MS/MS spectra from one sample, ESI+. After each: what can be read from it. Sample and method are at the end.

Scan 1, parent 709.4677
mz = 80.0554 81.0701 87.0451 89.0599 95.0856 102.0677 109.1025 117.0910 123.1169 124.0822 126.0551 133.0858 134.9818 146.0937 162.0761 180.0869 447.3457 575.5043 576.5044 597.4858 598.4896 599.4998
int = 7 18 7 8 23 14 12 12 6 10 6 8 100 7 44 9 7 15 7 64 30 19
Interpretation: No confident match or formula. tR 5.2 min.

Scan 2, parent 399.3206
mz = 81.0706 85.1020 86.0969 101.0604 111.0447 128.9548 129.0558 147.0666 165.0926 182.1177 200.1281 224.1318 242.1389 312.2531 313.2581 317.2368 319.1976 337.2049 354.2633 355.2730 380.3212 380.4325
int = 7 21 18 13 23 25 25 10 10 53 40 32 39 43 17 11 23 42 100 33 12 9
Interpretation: Neutral losses: C2H7N to 354.2633. Tentative formulas, best first: C22H43N2O4+ 0.13. tR 5.2 min.

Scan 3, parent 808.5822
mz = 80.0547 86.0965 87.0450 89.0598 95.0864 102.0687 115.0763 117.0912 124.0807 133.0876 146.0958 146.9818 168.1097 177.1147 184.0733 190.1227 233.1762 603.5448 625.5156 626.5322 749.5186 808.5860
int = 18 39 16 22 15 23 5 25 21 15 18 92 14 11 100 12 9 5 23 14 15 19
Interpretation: Main product ions: 146.9818 C2H5NaO4P+, 117.0912 C6H13O2+, 86.0965 C5H12N+. Best ion formula, uncertain: C44H84NNaO8P+. Class: Glycerophospholipids. Confidence 0.80. tR 5.3 min.

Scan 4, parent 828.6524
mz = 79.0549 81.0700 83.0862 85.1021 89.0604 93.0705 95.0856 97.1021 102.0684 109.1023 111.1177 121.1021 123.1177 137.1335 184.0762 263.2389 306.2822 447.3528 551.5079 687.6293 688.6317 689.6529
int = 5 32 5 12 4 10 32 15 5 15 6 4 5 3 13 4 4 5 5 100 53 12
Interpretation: Best ion formula, uncertain: C47H91NO8P+. Class: Glycerophospholipids. A better scan would help confirm this. Confidence 0.85. tR 5.2 min.

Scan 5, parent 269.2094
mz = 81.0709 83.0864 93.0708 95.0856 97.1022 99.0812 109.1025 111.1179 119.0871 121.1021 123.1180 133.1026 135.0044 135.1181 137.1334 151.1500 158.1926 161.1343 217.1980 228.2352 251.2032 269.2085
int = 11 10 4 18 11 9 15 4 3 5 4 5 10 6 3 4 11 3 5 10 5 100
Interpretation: Unassigned. tR 5.2 min.

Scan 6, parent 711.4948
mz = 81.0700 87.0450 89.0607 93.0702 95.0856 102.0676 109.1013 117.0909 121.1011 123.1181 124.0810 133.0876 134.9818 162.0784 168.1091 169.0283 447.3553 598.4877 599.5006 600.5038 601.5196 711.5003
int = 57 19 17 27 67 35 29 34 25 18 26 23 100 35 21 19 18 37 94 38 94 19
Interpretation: Fragments: 601.5196 C37H70NaO4+, 599.5006 C37H68NaO4+, 134.9818 CH5NaO4P+, 95.0856 C7H11+. C38H73NaO8P+; most likely C38H73O8P as [M+Na]+. No structure assigned. Class: Glycerophospholipids. Confidence 0.85. tR 5.2 min.
Possible structures for C38H73O8P [M+Na]+ (probability): CCCCCCCCC=CCCCCCCCC(=O)OC(COC(=O)CCCCCCCCCCCCCCC)COP(=O)(O)OC, p=20% | CCCCCCCCCC=CCCCCCCCC(=O)OC(COC(=O)CCCCCCCCCCCCCC)COP(=O)(O)OC, p=7% | none of these, p=73%

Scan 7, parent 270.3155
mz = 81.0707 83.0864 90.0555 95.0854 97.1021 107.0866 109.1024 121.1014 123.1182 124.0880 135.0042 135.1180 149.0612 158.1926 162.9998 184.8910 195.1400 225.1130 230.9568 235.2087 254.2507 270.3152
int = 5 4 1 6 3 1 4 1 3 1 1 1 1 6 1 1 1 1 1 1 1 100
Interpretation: Composition C18H40N+; not identified further. tR 5.2 min.

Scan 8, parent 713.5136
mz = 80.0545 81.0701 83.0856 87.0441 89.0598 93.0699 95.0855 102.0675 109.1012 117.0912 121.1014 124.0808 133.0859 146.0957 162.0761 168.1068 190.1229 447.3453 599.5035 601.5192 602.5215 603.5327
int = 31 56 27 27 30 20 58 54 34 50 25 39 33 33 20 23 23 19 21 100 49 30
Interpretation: Best ion formula, uncertain: C40H74O8P+. This ion alone may not settle the call. Confidence 0.82. tR 5.3 min.

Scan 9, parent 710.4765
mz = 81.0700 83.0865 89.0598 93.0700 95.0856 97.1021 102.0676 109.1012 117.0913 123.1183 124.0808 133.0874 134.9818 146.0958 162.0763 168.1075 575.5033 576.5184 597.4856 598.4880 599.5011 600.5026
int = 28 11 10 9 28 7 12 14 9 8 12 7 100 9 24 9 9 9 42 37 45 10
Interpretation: Unknown. tR 5.2 min.

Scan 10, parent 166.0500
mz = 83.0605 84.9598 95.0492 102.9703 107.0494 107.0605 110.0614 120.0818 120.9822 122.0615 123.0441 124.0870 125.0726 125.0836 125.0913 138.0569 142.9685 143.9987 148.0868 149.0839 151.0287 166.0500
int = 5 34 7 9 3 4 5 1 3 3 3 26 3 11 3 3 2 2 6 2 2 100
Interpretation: Composition C8H8NO3+; not identified further. A better scan would help confirm this. tR 5.3 min.

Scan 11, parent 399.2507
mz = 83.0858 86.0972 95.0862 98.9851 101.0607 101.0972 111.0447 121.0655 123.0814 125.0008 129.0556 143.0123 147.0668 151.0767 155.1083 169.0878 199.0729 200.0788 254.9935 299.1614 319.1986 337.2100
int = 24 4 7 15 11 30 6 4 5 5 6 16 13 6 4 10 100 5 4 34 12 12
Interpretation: [M+H]+ of C18H39O7P; best candidate, uncertain: Tri(butoxyethyl)phosphate, CCCCOCCOP(=O)(OCCOCCCC)OCCOCCCC. Class: Organic phosphoric acids and derivatives. A better scan would help confirm this. Confidence 0.54. tR 5.3 min.
Possible structures for C18H39O7P [M+H]+ (probability): Tri(butoxyethyl)phosphate, CCCCOCCOP(=O)(OCCOCCCC)OCCOCCCC, p=54% | tris(3-hydroxyhexyl) phosphate, CCCC(O)CCOP(=O)(OCCC(O)CCC)OCCC(O)CCC, p=3% | tris[1-(2-methylpropoxy)ethyl] phosphate, CC(C)COC(C)OP(=O)(OC(C)OCC(C)C)OC(C)OCC(C)C, p=3% | none of these, p=40%

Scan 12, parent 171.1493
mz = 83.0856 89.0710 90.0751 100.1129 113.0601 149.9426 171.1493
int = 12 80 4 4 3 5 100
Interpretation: C9H19N2O+; most likely C9H18N2O as [M+H]+. No structure assigned. A better scan would help confirm this. Confidence 0.87. tR 5.3 min.
Possible structures for C9H18N2O [M+H]+ (probability): 1-Cyclohexyl-3-ethylurea, CCNC(=O)NC1CCCCC1, p=11% | none of these, p=89%

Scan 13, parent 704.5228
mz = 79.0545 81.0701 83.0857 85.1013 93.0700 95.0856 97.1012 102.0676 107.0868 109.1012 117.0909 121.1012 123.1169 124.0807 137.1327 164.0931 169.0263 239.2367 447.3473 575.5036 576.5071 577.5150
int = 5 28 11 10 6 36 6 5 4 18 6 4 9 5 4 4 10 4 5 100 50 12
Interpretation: Fragment formulas: 575.5036 C37H67O4+, 109.1012 C8H13+, 95.0856 C7H11+, 81.0701 C6H9+. C38H75NO8P+; most likely C38H71O8P as [M+NH4]+. No structure assigned. Class: Glycerophospholipids. Confidence 0.96. tR 5.3 min.
Possible structures for C38H71O8P [M+NH4]+ (probability): CCCCCC=CCC=CCCCCCCCC(=O)OC(COC(=O)CCCCCCCCCCCCCCC)COP(=O)(O)OC, p=30% | CCCCCC=CCC=CCCCCCCCC(=O)OCC(COP(=O)(O)OC)OC(=O)CCCCCCCCCCCCCCC (in silico), p=4% | none of these, p=66%

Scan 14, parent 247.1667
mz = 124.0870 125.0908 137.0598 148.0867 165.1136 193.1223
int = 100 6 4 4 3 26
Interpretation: Best ion formula, uncertain: C12H19N6+. A better scan would help confirm this. Confidence 0.73. tR 5.2 min.

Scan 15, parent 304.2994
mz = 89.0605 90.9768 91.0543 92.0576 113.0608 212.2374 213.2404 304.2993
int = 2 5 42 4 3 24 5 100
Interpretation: Fragments: 212.2374 C14H30N+, 91.0543 C7H7+. [M]+ of C21H38N; probably Benzododecinium, CCCCCCCCCCCC[N+](C)(C)Cc1ccccc1 or a near isomer. Class: Benzene and substituted derivatives. Confidence 0.90. tR 5.3 min.
Possible structures for C21H38N [M]+ (probability): Benzododecinium, CCCCCCCCCCCC[N+](C)(C)Cc1ccccc1, p=90% | none of these, p=10%

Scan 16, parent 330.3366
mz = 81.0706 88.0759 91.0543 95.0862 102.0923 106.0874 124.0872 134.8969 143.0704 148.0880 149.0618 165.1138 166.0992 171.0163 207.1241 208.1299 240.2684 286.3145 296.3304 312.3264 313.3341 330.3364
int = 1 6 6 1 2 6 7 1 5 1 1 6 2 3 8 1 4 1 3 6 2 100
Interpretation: Neutral losses: H2O to 312.3264. Composition C20H44NO2+; not identified further. A better scan would help confirm this. tR 5.2 min.

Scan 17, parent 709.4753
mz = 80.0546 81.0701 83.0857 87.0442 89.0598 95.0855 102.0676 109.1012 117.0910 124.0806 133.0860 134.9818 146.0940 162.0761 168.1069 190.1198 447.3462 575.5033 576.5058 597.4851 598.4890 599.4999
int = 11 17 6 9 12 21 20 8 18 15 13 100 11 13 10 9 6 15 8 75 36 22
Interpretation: Fragments: 599.4999 C37H68NaO4+, 134.9818 CH5NaO4P+, 117.0910 C6H13O2+, 95.0855 C7H11+, 87.0442 C4H7O2+, 81.0701 C6H9+. [M+Na]+ of C38H71O8P; a weak lead is CCCCCC=CCC=CCCCCCCCCCC(=O)OC(COC(=O)CCCCCCCCCCCCC)COP(=O)(O)OC or something close to it. Class: Glycerophospholipids. Confidence 0.52. tR 5.4 min.
Possible structures for C38H71O8P [M+Na]+ (probability): CCCCCC=CCC=CCCCCCCCC(=O)OC(COC(=O)CCCCCCCCCCCCCCC)COP(=O)(O)OC, p=21% | CCCC=CCC=CCCCCCCCC(=O)OC(COC(=O)CCCCCCCCCCCCCCCCC)COP(=O)(O)OC, p=4% | CCCCCC=CCC=CCCCCCCCCCC(=O)OC(COC(=O)CCCCCCCCCCCCC)COP(=O)(O)OC, p=3% | CCCCCCC=CCC=CCCCCCCCC(=O)OC(COC(=O)CCCCCCCCCCCCCC)COP(=O)(O)OC, p=3% | none of these, p=69%

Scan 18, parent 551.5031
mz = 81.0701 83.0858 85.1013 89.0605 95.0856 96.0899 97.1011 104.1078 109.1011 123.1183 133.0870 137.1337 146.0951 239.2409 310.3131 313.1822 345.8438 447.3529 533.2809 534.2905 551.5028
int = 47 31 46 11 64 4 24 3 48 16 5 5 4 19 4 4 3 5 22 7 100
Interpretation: Peaks explained: 109.1011 C8H13+, 95.0856 C7H11+, 81.0701 C6H9+. Composition C35H67O4+; not identified further. Class: Glycerolipids. Confidence 1.00. tR 5.3 min.

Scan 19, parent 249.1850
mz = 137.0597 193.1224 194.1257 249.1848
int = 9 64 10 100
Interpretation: Neutral losses: C4H8 to 193.1224. Main product ions: 193.1224 C12H17O2+, 137.0597 C8H9O2+. [M+H]+ of C16H24O2, probably 3',5'-Bis(tert-butyl)-4'-hydroxyacetophenone, CC(=O)c1cc(C(C)(C)C)c(O)c(C(C)(C)C)c1. Confidence 0.86. tR 5.2 min.
Possible structures for C16H24O2 [M+H]+ (probability): 3',5'-Bis(tert-butyl)-4'-hydroxyacetophenone, CC(=O)c1cc(C(C)(C)C)c(O)c(C(C)(C)C)c1, p=86% | 1-(3,5-dibutyl-4-hydroxyphenyl)ethanone, CCCCc1cc(C(C)=O)cc(CCCC)c1O, p=4% | none of these, p=10%

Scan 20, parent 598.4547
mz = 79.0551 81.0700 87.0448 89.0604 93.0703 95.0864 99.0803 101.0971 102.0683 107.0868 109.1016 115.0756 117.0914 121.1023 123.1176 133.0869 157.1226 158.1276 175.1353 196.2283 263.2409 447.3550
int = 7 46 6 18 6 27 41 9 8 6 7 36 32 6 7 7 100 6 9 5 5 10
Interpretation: Peaks explained: 157.1226 C9H17O2+, 117.0914 C6H13O2+, 115.0756 C6H11O2+, 99.0803 C6H11O+, 95.0864 C7H11+, 81.0700 C6H9+. C30H64NO10+; most likely C30H60O10 as [M+NH4]+. No structure assigned. Class: Organooxygen compounds. Confidence 0.87. tR 5.2 min.
Possible structures for C30H60O10 [M+NH4]+ (probability): C=CCOCC(C)OCC(C)OCC(C)OCC(C)OCC(C)OCC(C)OCC(C)OCC(C)OCC(C)O (in silico), p=16% | C=CCOC(C)COC(C)COC(C)COC(C)COC(C)COC(C)COC(C)COC(C)COC(C)CO (in silico), p=4% | 1,5,9,13,17,21,25,29,33,37-decaoxacyclotetracontane, C1COCCCOCCCOCCCOCCCOCCCOCCCOCCCOCCCOCCCOC1, p=3% | none of these, p=77%

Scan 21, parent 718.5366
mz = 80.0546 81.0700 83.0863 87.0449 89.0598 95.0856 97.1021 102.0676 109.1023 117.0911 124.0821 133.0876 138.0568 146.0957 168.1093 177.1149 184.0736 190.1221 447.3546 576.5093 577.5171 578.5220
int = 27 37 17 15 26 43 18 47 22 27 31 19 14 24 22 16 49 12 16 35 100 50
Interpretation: Neutral losses: C2H8NO4P to 577.5171. Peaks explained: 577.5171 C37H69O4+, 184.0736 C5H15NO4P+, 146.0957 C10H12N+, 117.0911 C6H13O2+, 95.0856 C7H11+, 81.0700 C6H9+. Best ion formula, uncertain: C39H77NO8P+. Class: Glycerophospholipids. Confidence 0.88. tR 5.2 min.

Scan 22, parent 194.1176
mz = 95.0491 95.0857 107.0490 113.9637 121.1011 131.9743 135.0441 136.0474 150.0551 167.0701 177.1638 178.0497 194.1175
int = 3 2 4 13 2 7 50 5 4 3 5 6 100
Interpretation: Neutral losses: C3H9N to 135.0441. Peaks explained: 150.0551 C8H8NO2+, 135.0441 C8H7O2+, 107.0490 C7H7O+. Best ion formula, uncertain: C11H16NO2+. Confidence 0.79. tR 5.3 min.

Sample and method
Organism or sample type: Zea mays
Mass spectrometer: Q-Exactive
Preparation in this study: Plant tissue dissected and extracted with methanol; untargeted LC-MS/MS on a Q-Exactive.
Treatment: untreated control
Material: corn plant tissue
Extract: methanol
Data set: Corn-Bacillus Interaction V
MassIVE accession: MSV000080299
